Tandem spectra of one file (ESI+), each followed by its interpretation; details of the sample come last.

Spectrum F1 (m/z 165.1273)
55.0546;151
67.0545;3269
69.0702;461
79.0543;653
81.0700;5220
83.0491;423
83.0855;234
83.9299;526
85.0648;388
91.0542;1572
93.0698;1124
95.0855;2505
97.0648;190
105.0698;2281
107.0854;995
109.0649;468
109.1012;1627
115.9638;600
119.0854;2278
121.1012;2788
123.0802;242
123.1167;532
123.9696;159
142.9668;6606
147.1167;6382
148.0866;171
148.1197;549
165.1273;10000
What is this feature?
Mass differences fit H2O to 147.1167, C2H6O to 119.0854. Peaks explained: 147.1167 C11H15+, 121.1012 C9H13+, 105.0698 C8H9+, 95.0855 C7H11+, 81.0700 C6H9+, 67.0545 C5H7+. Ion C11H17O+, likely [M+H]+ of C11H16O; structure open. Likely class: Organooxygen compounds. tR 5.3 min.
Ranked candidates for C11H16O [M+H]+: 0.10 bicyclo[5.3.1]undec-7-en-2-one, O=C1CCCCC2=CCCC1C2; 0.90 not listed

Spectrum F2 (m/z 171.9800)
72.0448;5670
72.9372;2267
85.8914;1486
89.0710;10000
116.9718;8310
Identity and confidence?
Formula: undetermined. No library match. tR 10.7 min.

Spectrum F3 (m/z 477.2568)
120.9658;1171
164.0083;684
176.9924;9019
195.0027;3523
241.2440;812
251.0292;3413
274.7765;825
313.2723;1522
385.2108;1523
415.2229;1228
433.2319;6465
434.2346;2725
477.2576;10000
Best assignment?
Ion C21H43NaO8P+, likely [M+Na]+ of C21H43O8P; structure open. Another ion of the same compound would help confirm this. tR 6.2 min.

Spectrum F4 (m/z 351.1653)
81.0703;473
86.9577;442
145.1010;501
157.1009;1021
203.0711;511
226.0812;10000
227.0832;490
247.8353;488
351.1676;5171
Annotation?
Fragments with one fitting formula: 145.1010 C11H13+. Formula: undetermined. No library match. tR 4.1 min.

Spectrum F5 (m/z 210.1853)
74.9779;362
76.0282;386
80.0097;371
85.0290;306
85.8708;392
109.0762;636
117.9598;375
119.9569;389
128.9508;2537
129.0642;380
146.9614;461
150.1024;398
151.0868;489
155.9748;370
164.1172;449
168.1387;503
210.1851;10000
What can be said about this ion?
Mass differences fit C3H6 to 168.1387. Ion formula probably C13H24NO+. Another ion of the same compound would help confirm this. tR 11.8 min.

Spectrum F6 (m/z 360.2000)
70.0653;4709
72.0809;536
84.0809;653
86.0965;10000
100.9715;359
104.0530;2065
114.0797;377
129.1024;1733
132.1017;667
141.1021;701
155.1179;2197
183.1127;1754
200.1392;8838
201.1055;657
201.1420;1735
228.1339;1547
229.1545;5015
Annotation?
Fragments with one fitting formula: 155.1179 C8H15N2O+, 141.1021 C7H13N2O+, 129.1024 C6H13N2O+, 86.0965 C5H12N+, 70.0653 C4H8N+. Formula: undetermined. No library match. tR 2.6 min.

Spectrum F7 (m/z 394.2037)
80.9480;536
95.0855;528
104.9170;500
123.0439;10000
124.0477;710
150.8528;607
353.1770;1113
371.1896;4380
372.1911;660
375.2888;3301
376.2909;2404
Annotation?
Fragments with one fitting formula: 123.0439 C7H7O2+, 95.0855 C7H11+. Formula: undetermined. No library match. tR 7.2 min.

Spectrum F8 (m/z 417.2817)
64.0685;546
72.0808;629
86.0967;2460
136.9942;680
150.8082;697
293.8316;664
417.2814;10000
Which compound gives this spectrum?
Fragments with one fitting formula: 86.0967 C5H12N+, 72.0808 C4H10N+. Formula: undetermined. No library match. tR 3.3 min.

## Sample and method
Source: Rattus norvegicus
Instrument: Q Exactive
Study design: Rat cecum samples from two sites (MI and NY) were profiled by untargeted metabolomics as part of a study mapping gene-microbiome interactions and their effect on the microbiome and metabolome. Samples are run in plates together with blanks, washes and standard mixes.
Extract: 50% MeOH
Material: cecum
Setting: site NY
Method: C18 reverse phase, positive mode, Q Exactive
Study: CMI - SEED - Cecum Metabolomics
Tags: rat, cecum, SEED, CMI
